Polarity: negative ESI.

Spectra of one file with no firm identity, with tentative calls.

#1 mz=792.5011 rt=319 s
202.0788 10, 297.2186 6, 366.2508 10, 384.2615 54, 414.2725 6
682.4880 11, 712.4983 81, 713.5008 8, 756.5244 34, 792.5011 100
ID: Likely formula C37H71N7O9 ([M+Cl]-, ion C37H71ClN7O9-). This ion alone may not settle the call.
Fragment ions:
- 792.5011 C37H71ClN7O9- (precursor)
- 756.5244 C37H70N7O9- (loss of HCl)
- 414.2725 C19H36N5O5-
- 384.2615 C18H34N5O4-

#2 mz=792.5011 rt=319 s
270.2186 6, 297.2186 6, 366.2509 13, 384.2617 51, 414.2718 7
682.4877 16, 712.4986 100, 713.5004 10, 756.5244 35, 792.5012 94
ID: Likely formula C37H71N7O9 ([M+Cl]-, ion C37H71ClN7O9-). This ion alone may not settle the call.
Fragment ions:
- 792.5012 C37H71ClN7O9- (precursor)
- 756.5244 C37H70N7O9- (loss of HCl)
- 384.2617 C18H34N5O4-
- 366.2509 C18H32N5O3-
- 270.2186 C14H28N3O2-

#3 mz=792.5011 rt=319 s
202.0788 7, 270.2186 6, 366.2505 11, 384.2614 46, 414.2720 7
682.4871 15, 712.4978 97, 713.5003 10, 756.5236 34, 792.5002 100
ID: Likely formula C37H71N7O9 ([M+Cl]-, ion C37H71ClN7O9-). This ion alone may not settle the call.
Fragment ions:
- 792.5002 C37H71ClN7O9- (precursor)
- 756.5236 C37H70N7O9- (loss of HCl)
- 682.4871 C34H64N7O7-
- 270.2186 C14H28N3O2-

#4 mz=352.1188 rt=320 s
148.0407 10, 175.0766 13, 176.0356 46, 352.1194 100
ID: Ion formula probably C20H18NO5-.
Fragment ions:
- 352.1194 C20H18NO5- (precursor)
- 176.0356 C9H6NO3-
- 175.0766 C11H11O2-
- 148.0407 C8H6NO2-

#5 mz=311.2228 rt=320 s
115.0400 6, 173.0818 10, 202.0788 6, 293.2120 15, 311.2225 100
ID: Probably FA 18:2;O2, C18H32O4, as [M-H]-.
Fragment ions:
- 311.2225 C18H31O4- (precursor)
- 293.2120 C18H29O3- (loss of H2O)
- 173.0818 C8H13O4-
- 115.0400 C5H7O3-

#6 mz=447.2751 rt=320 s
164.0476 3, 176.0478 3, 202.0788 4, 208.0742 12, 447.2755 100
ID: Ion formula probably C26H39O6-.
Fragment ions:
- 447.2755 C26H39O6- (precursor)
- 208.0742 C11H12O4-•
- 176.0478 C10H8O3-•
- 164.0476 C9H8O3-•
Structure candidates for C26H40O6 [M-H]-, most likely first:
- COC(=O)C1=C(C)C(C)(CC=C(C)CCC=C(C)CCC(O)C(C)(C)O)C(=O)C(C)=C1O (0.48)
- other (0.52)

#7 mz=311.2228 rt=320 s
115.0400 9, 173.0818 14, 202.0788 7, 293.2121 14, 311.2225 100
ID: Probably FA 18:2;O2, C18H32O4, as [M-H]-.
Fragment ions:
- 311.2225 C18H31O4- (precursor)
- 293.2121 C18H29O3- (loss of H2O)
- 173.0818 C8H13O4-
- 115.0400 C5H7O3-

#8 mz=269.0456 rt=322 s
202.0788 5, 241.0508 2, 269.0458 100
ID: Likely formula C15H10O5 ([M-H]-, ion C15H9O5-).

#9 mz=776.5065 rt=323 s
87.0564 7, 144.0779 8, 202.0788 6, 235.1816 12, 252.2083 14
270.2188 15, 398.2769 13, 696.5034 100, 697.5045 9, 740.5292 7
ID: Ion formula probably C37H71ClN7O8-.
Fragment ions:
- 740.5292 C37H70N7O8- (loss of HCl)
- 270.2188 C14H28N3O2-
- 252.2083 C14H26N3O-
- 235.1816 C14H23N2O-
- 144.0779 C5H10N3O2-
- 87.0564 C3H7N2O-
Structure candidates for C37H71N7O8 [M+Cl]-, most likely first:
- Aspercryptin A2, CCCCCCCCCCC(CO)NC(=O)C(CC(N)=O)NC(=O)C(CCCCCC)NC(=O)C(NC(=O)C(NC(=O)C(C)N)C(C)O)C(C)CC (0.45)
- other (0.55)

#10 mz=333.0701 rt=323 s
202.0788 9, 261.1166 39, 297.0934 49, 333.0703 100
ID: Ion formula probably C18H15ClFO3-.
Fragment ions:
- 333.0703 C18H15ClFO3- (precursor)
- 297.0934 C18H14FO3- (loss of HCl)

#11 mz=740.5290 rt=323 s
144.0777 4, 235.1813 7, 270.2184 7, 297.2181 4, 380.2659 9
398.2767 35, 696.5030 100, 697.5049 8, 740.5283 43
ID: Tentatively Aspercryptin A2, CCCCCCCCCCC(CO)NC(=O)C(CC(N)=O)NC(=O)C(CCCCCC)NC(=O)C(NC(=O)C(NC(=O)C(C)N)C(C)O)C(C)CC or a related isomer (C37H71N7O8, [M-H]-).
Fragment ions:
- 740.5283 C37H70N7O8- (precursor)
- 696.5030 C35H66N7O7- (loss of C2H4O)
- 297.2181 C16H29N2O3-
- 270.2184 C14H28N3O2-
- 235.1813 C14H23N2O-
- 144.0777 C5H10N3O2-
Structure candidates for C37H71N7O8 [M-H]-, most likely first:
- Aspercryptin A2, CCCCCCCCCCC(CO)NC(=O)C(CC(N)=O)NC(=O)C(CCCCCC)NC(=O)C(NC(=O)C(NC(=O)C(C)N)C(C)O)C(C)CC (0.68)
- other (0.32)

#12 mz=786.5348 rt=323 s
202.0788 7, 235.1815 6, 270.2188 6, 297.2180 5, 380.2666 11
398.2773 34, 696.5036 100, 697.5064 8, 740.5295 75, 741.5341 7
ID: Ion formula probably C38H72N7O10-.
Fragment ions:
- 740.5295 C37H70N7O8- (loss of CH2O2)
- 696.5036 C35H66N7O7- (loss of C3H6O3)
- 398.2773 C19H36N5O4-
- 297.2180 C16H29N2O3-
- 270.2188 C14H28N3O2-
- 235.1815 C14H23N2O-

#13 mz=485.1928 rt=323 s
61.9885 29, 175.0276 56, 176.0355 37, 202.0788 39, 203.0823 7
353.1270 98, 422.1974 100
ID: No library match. Tentative formulas, best first: C25H29N2O8-, score 0.85.

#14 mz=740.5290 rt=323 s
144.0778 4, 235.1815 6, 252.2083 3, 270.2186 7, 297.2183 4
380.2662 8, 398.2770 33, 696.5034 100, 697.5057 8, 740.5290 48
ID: Tentatively Aspercryptin A2, CCCCCCCCCCC(CO)NC(=O)C(CC(N)=O)NC(=O)C(CCCCCC)NC(=O)C(NC(=O)C(NC(=O)C(C)N)C(C)O)C(C)CC or a related isomer (C37H71N7O8, [M-H]-).
Fragment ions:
- 740.5290 C37H70N7O8- (precursor)
- 696.5034 C35H66N7O7- (loss of C2H4O)
- 270.2186 C14H28N3O2-
- 235.1815 C14H23N2O-
Structure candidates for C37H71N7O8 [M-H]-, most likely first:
- Aspercryptin A2, CCCCCCCCCCC(CO)NC(=O)C(CC(N)=O)NC(=O)C(CCCCCC)NC(=O)C(NC(=O)C(NC(=O)C(C)N)C(C)O)C(C)CC (0.68)
- other (0.32)

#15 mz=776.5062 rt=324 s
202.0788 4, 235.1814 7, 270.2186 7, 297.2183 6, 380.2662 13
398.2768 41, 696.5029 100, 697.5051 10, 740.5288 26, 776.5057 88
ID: Ion formula probably C37H71ClN7O8-.
Fragment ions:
- 776.5057 C37H71ClN7O8- (precursor)
- 740.5288 C37H70N7O8- (loss of HCl)
- 270.2186 C14H28N3O2-
- 235.1814 C14H23N2O-
Structure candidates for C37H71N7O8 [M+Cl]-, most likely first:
- Aspercryptin A2, CCCCCCCCCCC(CO)NC(=O)C(CC(N)=O)NC(=O)C(CCCCCC)NC(=O)C(NC(=O)C(NC(=O)C(C)N)C(C)O)C(C)CC (0.45)
- other (0.55)

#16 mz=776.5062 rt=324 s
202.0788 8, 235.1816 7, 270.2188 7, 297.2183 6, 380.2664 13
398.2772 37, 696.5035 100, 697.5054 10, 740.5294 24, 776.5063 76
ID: Ion formula probably C37H71ClN7O8-.
Fragment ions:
- 776.5063 C37H71ClN7O8- (precursor)
- 740.5294 C37H70N7O8- (loss of HCl)
- 270.2188 C14H28N3O2-
- 235.1816 C14H23N2O-
Structure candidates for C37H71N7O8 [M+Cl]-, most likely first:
- Aspercryptin A2, CCCCCCCCCCC(CO)NC(=O)C(CC(N)=O)NC(=O)C(CCCCCC)NC(=O)C(NC(=O)C(NC(=O)C(C)N)C(C)O)C(C)CC (0.45)
- other (0.55)

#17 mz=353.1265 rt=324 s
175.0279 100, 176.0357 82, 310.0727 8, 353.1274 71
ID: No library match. Tentative formulas, best first: C17H22ClN2O4-, score 0.10.

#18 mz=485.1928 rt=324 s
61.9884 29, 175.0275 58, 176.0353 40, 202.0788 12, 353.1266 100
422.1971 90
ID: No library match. Tentative formulas, best first: C25H29N2O8-, score 0.82.

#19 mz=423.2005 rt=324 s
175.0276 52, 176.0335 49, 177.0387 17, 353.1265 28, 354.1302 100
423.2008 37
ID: The ion is C25H28NO5-. What was isolated is the M+1 isotope of that ion.

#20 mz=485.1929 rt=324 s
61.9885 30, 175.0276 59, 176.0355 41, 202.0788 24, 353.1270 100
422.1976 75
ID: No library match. Tentative formulas, best first: C25H29N2O8-, score 0.79.

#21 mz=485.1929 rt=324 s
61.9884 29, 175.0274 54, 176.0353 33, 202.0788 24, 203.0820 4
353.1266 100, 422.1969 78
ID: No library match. Tentative formulas, best first: C25H29N2O8-, score 0.86.

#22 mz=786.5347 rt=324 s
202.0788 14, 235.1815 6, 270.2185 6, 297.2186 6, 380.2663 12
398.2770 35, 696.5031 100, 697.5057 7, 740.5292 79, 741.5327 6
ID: Ion formula probably C38H72N7O10-.
Fragment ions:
- 740.5292 C37H70N7O8- (loss of CH2O2)
- 696.5031 C35H66N7O7- (loss of C3H6O3)
- 297.2186 C16H29N2O3-
- 270.2185 C14H28N3O2-
- 235.1815 C14H23N2O-

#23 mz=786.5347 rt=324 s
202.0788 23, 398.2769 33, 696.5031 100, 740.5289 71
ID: Ion formula probably C38H72N7O10-.
Fragment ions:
- 740.5289 C37H70N7O8- (loss of CH2O2)
- 696.5031 C35H66N7O7- (loss of C3H6O3)

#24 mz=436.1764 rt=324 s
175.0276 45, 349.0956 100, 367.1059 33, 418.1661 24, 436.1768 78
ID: Ion formula probably C25H26NO6-.
Fragment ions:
- 436.1768 C25H26NO6- (precursor)
- 418.1661 C25H24NO5- (loss of H2O)
- 367.1059 C20H17NO6-•
- 349.0956 C20H15NO5-•
- 175.0276 C9H5NO3-•
Structure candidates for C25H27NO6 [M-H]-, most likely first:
- COc1ccc(NC2=C(C(C)=O)C(c3ccc4c(c3)OCO4)C(C(C)=O)C(C)(O)C2)cc1 (0.12)
- CC(C)=CCc1c2c(c(O)c3c1OC(c1ccc(O)cc1)C(=NO)C3O)C=CC(C)(C)O2 (0.04)
- other (0.84)

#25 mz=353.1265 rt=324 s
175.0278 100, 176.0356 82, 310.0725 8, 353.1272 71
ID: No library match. Tentative formulas, best first: C17H22ClN2O4-, score 0.09.

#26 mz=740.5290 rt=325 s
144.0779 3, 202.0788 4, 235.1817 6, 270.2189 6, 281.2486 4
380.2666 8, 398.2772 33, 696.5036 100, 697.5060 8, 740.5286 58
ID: Tentatively Aspercryptin A2, CCCCCCCCCCC(CO)NC(=O)C(CC(N)=O)NC(=O)C(CCCCCC)NC(=O)C(NC(=O)C(NC(=O)C(C)N)C(C)O)C(C)CC or a related isomer (C37H71N7O8, [M-H]-).
Fragment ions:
- 740.5286 C37H70N7O8- (precursor)
- 696.5036 C35H66N7O7- (loss of C2H4O)
- 270.2189 C14H28N3O2-
- 235.1817 C14H23N2O-
Structure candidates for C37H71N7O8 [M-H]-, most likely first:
- Aspercryptin A2, CCCCCCCCCCC(CO)NC(=O)C(CC(N)=O)NC(=O)C(CCCCCC)NC(=O)C(NC(=O)C(NC(=O)C(C)N)C(C)O)C(C)CC (0.68)
- other (0.32)

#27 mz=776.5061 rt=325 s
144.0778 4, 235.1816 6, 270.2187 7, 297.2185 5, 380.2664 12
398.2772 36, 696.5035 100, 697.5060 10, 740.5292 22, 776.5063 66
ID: Ion formula probably C37H71ClN7O8-.
Fragment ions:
- 776.5063 C37H71ClN7O8- (precursor)
- 740.5292 C37H70N7O8- (loss of HCl)
- 270.2187 C14H28N3O2-
- 235.1816 C14H23N2O-
Structure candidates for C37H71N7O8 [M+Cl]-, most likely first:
- Aspercryptin A2, CCCCCCCCCCC(CO)NC(=O)C(CC(N)=O)NC(=O)C(CCCCCC)NC(=O)C(NC(=O)C(NC(=O)C(C)N)C(C)O)C(C)CC (0.45)
- other (0.55)

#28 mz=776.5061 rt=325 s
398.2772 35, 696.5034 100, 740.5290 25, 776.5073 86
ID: Ion formula probably C37H71ClN7O8-.
Fragment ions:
- 776.5073 C37H71ClN7O8- (precursor)
- 740.5290 C37H70N7O8- (loss of HCl)
Structure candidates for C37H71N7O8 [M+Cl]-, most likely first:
- Aspercryptin A2, CCCCCCCCCCC(CO)NC(=O)C(CC(N)=O)NC(=O)C(CCCCCC)NC(=O)C(NC(=O)C(NC(=O)C(C)N)C(C)O)C(C)CC (0.45)
- other (0.55)

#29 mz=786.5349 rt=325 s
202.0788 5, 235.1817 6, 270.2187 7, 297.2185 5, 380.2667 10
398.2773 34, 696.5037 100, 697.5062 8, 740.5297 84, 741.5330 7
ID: Ion formula probably C38H72N7O10-.
Fragment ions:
- 740.5297 C37H70N7O8- (loss of CH2O2)
- 696.5037 C35H66N7O7- (loss of C3H6O3)
- 398.2773 C19H36N5O4-
- 380.2667 C19H34N5O3-
- 297.2185 C16H29N2O3-
- 270.2187 C14H28N3O2-
- 235.1817 C14H23N2O-

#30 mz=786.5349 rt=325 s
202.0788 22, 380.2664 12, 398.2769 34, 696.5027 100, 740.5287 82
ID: Ion formula probably C38H72N7O10-.
Fragment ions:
- 740.5287 C37H70N7O8- (loss of CH2O2)
- 696.5027 C35H66N7O7- (loss of C3H6O3)

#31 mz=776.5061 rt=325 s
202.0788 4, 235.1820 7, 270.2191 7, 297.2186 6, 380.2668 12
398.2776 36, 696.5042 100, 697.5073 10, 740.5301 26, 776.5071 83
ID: Ion formula probably C37H71ClN7O8-.

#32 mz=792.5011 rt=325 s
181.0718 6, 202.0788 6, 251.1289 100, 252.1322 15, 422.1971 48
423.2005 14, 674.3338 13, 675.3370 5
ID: Tentatively Aspercryptin A1, CCCCCCCCCCC(CO)NC(=O)C(CC(N)=O)NC(=O)C(CCCCCC)NC(=O)C(NC(=O)C(NC(=O)C(N)CO)C(C)O)C(C)CC or a related isomer (C37H71N7O9, [M+Cl]-). This ion alone may not settle the call.
Fragment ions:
- 181.0718 C6H13O6-

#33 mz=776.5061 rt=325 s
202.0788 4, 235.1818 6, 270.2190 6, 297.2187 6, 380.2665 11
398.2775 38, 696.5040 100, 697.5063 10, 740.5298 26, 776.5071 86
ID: Ion formula probably C37H71ClN7O8-.

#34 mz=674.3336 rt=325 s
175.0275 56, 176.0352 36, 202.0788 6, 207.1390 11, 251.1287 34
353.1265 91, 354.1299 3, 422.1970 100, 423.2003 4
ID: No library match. Tentative formulas, best first: C39H48NO9-, score 0.79. Top candidate: [M-H]- of C39H49NO9. If C39H48NO9-: fragment formulas: 422.1970 C25H28NO5-, 251.1287 C14H19O4-, 207.1390 C13H19O2-, 176.0352 C9H6NO3-.
